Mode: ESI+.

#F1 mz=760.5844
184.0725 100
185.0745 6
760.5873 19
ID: Likely the lipid PC 34:1 (C42H82NO8P, [M+H]+). It comes off at 4.6 min. CE 20.
Fragment ions: 760.5873: C42H83NO8P+ (precursor) | 184.0725: C5H15NO4P+

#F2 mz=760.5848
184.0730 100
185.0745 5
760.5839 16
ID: Likely the lipid PC 34:1 (C42H82NO8P, [M+H]+). This scan alone may not settle the call. It comes off at 4.6 min. CE 20.
Fragment ions: 760.5839: C42H83NO8P+ (precursor) | 184.0730: C5H15NO4P+

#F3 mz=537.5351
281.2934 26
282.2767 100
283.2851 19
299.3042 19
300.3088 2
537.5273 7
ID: Composition C34H69N2O2+; not identified further. It comes off at 4.7 min. CE 20.

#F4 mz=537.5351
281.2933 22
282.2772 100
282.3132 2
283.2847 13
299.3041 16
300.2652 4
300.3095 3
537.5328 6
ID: [M+H]+ of C34H68N2O2; a weak lead is N-[2-(hexadecanoylamino)ethyl]hexadecanamide, CCCCCCCCCCCCCCCC(=O)NCCNC(=O)CCCCCCCCCCCCCCC or something close to it. It comes off at 4.7 min. CE 20.
Fragment ions: 537.5328: C34H69N2O2+ (precursor) | 299.3041: C18H39N2O+ | 282.2772: C18H36NO+ | 281.2933: C18H37N2+
Candidates for C34H68N2O2 [M+H]+, with the chance of each: N-[2-(hexadecanoylamino)ethyl]hexadecanamide, CCCCCCCCCCCCCCCC(=O)NCCNC(=O)CCCCCCCCCCCCCCC: 0.68 | something else: 0.32

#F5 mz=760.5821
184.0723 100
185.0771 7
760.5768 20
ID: Likely formula C42H82NO8P ([M+H]+, ion C42H83NO8P+). Likely class: Glycerophospholipids. It comes off at 4.7 min. CE 20.
Fragment ions: 760.5768: C42H83NO8P+ (precursor) | 184.0723: C5H15NO4P+

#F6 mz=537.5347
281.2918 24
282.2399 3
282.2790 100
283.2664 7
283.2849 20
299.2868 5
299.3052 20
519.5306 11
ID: [M+H]+ of C34H68N2O2; a weak lead is N-[2-(hexadecanoylamino)ethyl]hexadecanamide, CCCCCCCCCCCCCCCC(=O)NCCNC(=O)CCCCCCCCCCCCCCC or something close to it. It comes off at 4.7 min. CE 20.
Fragment ions: 299.3052: C18H39N2O+ | 282.2790: C18H36NO+
Candidates for C34H68N2O2 [M+H]+, with the chance of each: N-[2-(hexadecanoylamino)ethyl]hexadecanamide, CCCCCCCCCCCCCCCC(=O)NCCNC(=O)CCCCCCCCCCCCCCC: 0.67 | something else: 0.33

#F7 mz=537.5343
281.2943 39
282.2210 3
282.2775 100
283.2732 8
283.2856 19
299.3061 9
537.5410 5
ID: [M+H]+ of C34H68N2O2; a weak lead is N-[2-(hexadecanoylamino)ethyl]hexadecanamide, CCCCCCCCCCCCCCCC(=O)NCCNC(=O)CCCCCCCCCCCCCCC or something close to it. It comes off at 4.7 min. CE 20.
Fragment ions: 537.5410: C34H69N2O2+ (precursor) | 299.3061: C18H39N2O+ | 283.2732: C17H35N2O+ | 282.2775: C18H36NO+ | 281.2943: C18H37N2+
Candidates for C34H68N2O2 [M+H]+, with the chance of each: N-[2-(hexadecanoylamino)ethyl]hexadecanamide, CCCCCCCCCCCCCCCC(=O)NCCNC(=O)CCCCCCCCCCCCCCC: 0.67 | something else: 0.33

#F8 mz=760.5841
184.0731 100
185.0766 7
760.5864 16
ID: Likely the lipid PC 34:1 (C42H82NO8P, [M+H]+). It comes off at 4.7 min. CE 20.
Fragment ions: 760.5864: C42H83NO8P+ (precursor) | 184.0731: C5H15NO4P+

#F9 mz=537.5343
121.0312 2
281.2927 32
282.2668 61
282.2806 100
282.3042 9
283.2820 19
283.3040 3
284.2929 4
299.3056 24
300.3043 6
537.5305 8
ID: Tentative composition C34H69N2O2+. It comes off at 4.7 min. CE 20.
Fragment ions: 537.5305: C34H69N2O2+ (precursor) | 299.3056: C18H39N2O+ | 282.2806: C18H36NO+
Candidates for C34H68N2O2 [M+H]+, with the chance of each: N-[2-(hexadecanoylamino)ethyl]hexadecanamide, CCCCCCCCCCCCCCCC(=O)NCCNC(=O)CCCCCCCCCCCCCCC: 0.30 | 2-hexyl-N-[2-(2-hexyldecanoylamino)ethyl]decanamide, CCCCCCCCC(CCCCCC)C(=O)NCCNC(=O)C(CCCCCC)CCCCCCCC: 0.05 | something else: 0.65

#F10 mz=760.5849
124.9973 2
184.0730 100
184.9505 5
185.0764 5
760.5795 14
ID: Likely formula C42H82NO8P ([M+H]+, ion C42H83NO8P+). This scan alone may not settle the call. It comes off at 4.7 min. CE 20.
Fragment ions: 760.5795: C42H83NO8P+ (precursor) | 184.0730: C5H15NO4P+

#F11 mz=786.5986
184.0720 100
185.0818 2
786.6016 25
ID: Tentative composition C44H85NO8P+. Likely class: Glycerophospholipids. It comes off at 4.8 min. CE 20.
Fragment ions: 786.6016: C44H85NO8P+ (precursor) | 184.0720: C5H15NO4P+

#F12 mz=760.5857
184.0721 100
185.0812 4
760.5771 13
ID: Likely formula C42H82NO8P ([M+H]+, ion C42H83NO8P+). Likely class: Glycerophospholipids. It comes off at 4.8 min. CE 20.
Fragment ions: 760.5771: C42H83NO8P+ (precursor) | 185.0812: C9H13O4+ | 184.0721: C5H15NO4P+

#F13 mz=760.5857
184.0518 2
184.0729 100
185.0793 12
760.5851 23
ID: Likely the lipid PC 34:1 (C42H82NO8P, [M+H]+). It comes off at 4.8 min. CE 20.
Fragment ions: 760.5851: C42H83NO8P+ (precursor) | 184.0729: C5H15NO4P+

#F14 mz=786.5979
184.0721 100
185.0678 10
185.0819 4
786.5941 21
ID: Tentative composition C44H85NO8P+. It comes off at 4.8 min. CE 20.
Fragment ions: 786.5941: C44H85NO8P+ (precursor) | 185.0819: C9H13O4+ | 184.0721: C5H15NO4P+

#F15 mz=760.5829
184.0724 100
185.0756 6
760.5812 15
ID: Likely formula C42H82NO8P ([M+H]+, ion C42H83NO8P+). It comes off at 4.8 min. CE 20.
Fragment ions: 760.5812: C42H83NO8P+ (precursor) | 184.0724: C5H15NO4P+

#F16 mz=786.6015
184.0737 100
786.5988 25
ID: Tentative composition C44H85NO8P+. It comes off at 4.8 min. CE 20.
Fragment ions: 786.5988: C44H85NO8P+ (precursor) | 184.0737: C5H15NO4P+

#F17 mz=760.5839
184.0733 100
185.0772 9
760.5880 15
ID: Likely formula C42H82NO8P ([M+H]+, ion C42H83NO8P+). It comes off at 4.9 min. CE 20.
Fragment ions: 760.5880: C42H83NO8P+ (precursor) | 184.0733: C5H15NO4P+

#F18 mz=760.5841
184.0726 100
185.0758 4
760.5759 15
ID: Likely formula C42H82NO8P ([M+H]+, ion C42H83NO8P+). It comes off at 4.9 min. CE 20.
Fragment ions: 184.0726: C5H15NO4P+

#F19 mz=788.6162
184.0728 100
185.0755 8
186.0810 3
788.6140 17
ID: Likely the lipid PC 36:1 (C44H86NO8P, [M+H]+). It comes off at 4.9 min. CE 20.
Fragment ions: 788.6140: C44H87NO8P+ (precursor) | 184.0728: C5H15NO4P+

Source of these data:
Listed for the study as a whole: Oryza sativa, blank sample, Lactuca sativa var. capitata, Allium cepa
Mass spectrometer: Waters Xevo G2 Q-Tof
Sample: tissue: fruit storage parenchyma(fruit flesh); organism: Cucurbita maxima
Study: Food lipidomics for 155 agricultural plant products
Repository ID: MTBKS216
